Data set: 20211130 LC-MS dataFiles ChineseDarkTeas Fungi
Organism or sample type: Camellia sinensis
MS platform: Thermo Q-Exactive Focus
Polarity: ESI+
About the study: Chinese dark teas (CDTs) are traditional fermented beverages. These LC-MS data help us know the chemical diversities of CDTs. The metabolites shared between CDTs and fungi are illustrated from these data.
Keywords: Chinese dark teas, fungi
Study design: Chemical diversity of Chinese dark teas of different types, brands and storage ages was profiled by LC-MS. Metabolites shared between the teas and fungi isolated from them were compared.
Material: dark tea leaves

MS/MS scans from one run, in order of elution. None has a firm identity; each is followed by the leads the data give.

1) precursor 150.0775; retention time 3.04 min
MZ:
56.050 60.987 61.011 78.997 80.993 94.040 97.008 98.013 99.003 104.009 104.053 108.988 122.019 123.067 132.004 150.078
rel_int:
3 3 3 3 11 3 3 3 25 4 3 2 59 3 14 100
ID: Tentative composition C6H8N5+.

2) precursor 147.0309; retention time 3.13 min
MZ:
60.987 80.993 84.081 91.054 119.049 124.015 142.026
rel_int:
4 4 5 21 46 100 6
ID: Not annotated.

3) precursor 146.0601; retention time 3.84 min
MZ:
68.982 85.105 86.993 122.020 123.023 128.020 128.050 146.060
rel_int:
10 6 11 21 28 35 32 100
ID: Tentative composition C9H8NO+.

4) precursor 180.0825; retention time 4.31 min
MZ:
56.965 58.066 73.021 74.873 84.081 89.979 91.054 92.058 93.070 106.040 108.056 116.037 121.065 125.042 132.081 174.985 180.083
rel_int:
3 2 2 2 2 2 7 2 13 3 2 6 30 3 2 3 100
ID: Tentative composition C7H12N2NaO2+. The selected precursor is its M+1 isotope peak.

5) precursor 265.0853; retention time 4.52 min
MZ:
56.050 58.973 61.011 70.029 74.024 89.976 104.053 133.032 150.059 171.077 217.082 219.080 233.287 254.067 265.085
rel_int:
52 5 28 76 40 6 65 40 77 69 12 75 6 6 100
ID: [M+H]+ of C9H16N2O5S, probably CSCCC(NC(=O)CC(N)C(=O)O)C(=O)O. Estimated probability 0.77.
Fragment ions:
56.050 = C3H6N+
61.011 = C2H5S+
70.029 = C3H4NO+
74.024 = C2H4NO2+
104.053 = C4H10NS+
133.032 = C5H9O2S+ (*C(CCSC)C(=O)O)
150.059 = C5H12NO2S+ (*NC(CCSC)C(=O)O)
171.077 = C7H11N2O3+ (C2H6O2S lost)
217.082 = C8H13N2O5+ (CH4S lost)
219.080 = C8H15N2O3S+ (CH2O2 lost)
265.085 = precursor
Ranked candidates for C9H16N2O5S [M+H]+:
CSCCC(NC(=O)CC(N)C(=O)O)C(=O)O 77%
something else 23%

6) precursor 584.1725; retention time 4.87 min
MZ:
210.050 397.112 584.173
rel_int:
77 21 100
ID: Candidate ion formulas, none certain: C27H31NNaO12+, score 0.09.

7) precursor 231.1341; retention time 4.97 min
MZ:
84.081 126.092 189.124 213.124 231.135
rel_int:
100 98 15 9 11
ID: [M+H]+ of C10H18N2O4, probably N,N'-Diacetyl-lysine, CC(=O)NCCCCC(NC(C)=O)C(=O)O. Likely class: Carboxylic acids and derivatives. Estimated probability 0.78.
Fragment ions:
84.081 = C5H10N+
126.092 = C7H12NO+
189.124 = C8H17N2O3+ (C2H2O lost)
213.124 = C10H17N2O3+ (H2O lost)
231.135 = precursor
Ranked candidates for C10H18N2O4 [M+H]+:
N,N'-Diacetyl-lysine, CC(=O)NCCCCC(NC(C)=O)C(=O)O 78%
something else 22%

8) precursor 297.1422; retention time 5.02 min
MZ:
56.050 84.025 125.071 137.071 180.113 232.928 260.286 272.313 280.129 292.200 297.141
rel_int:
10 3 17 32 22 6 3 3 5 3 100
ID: Low-mass fragments fit 125.071 C6H9N2O+, 56.050 C3H6N+.

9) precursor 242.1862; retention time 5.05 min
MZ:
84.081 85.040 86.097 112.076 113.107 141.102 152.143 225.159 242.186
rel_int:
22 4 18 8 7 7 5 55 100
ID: Likely formula C12H23N3O2 ([M+H]+, ion C12H24N3O2+). Estimated probability 0.74.
Fragment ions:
84.081 = C5H10N+
85.040 = C3H5N2O+
86.097 = C5H12N+
112.076 = C6H10NO+
113.107 = C6H13N2+
141.102 = C7H13N2O+
152.143 = C10H18N+ (C2H6N2O2 lost)
225.159 = C12H21N2O2+ (NH3 lost)
242.186 = precursor
Ranked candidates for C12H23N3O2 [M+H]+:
3-(4-aminobutyl)-6-(2-methylpropyl)piperazine-2,5-dione, CC(C)CC1NC(=O)C(CCCCN)NC1=O 34%
3-(4-aminobutyl)-6-[(2S)-butan-2-yl]piperazine-2,5-dione, CCC(C)C1NC(=O)C(CCCCN)NC1=O (in silico) 12%
something else 54%

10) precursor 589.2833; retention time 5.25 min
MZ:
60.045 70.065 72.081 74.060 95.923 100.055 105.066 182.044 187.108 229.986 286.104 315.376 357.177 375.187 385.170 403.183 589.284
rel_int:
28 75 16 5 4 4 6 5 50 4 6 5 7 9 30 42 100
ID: Tentative composition C24H41N6O11+. This spectrum alone may not be enough to confirm it. Estimated probability 0.74.
Fragment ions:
60.045 = C2H6NO+
70.065 = C4H8N+
72.081 = C4H10N+
74.060 = C3H8NO+
105.066 = C3H9N2O2+
182.044 = C8H8NO4+
187.108 = C8H15N2O3+
286.104 = C11H16N3O6+
375.187 = C14H31O11+
403.183 = C16H27N4O8+
589.284 = precursor

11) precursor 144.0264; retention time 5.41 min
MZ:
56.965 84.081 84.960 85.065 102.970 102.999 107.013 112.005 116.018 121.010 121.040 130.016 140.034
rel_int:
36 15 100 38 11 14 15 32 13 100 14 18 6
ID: No confident match or formula.

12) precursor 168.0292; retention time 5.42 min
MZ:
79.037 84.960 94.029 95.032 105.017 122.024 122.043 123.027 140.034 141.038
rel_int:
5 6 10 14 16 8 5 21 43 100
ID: Ion formula C7H6NO4+; adduct and structure open.

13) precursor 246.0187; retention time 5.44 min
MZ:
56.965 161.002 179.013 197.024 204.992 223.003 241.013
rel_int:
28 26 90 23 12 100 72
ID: Reads as metal adduct ion. Estimated probability 0.69.

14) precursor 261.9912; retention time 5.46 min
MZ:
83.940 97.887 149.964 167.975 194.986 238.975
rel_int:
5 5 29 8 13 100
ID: Reads as inorganic or metal-containing ion. Estimated probability 0.65.

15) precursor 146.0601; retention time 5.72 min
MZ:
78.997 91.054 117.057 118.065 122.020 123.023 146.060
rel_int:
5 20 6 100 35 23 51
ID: Ion formula C9H8NO+; adduct and structure open. Likely class: Indoles and derivatives. This scan alone may not settle the call. Estimated probability 0.98.
Fragment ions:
91.054 = C7H7+ (C2HNO lost)
118.065 = C8H8N+ (CO lost)
146.060 = precursor
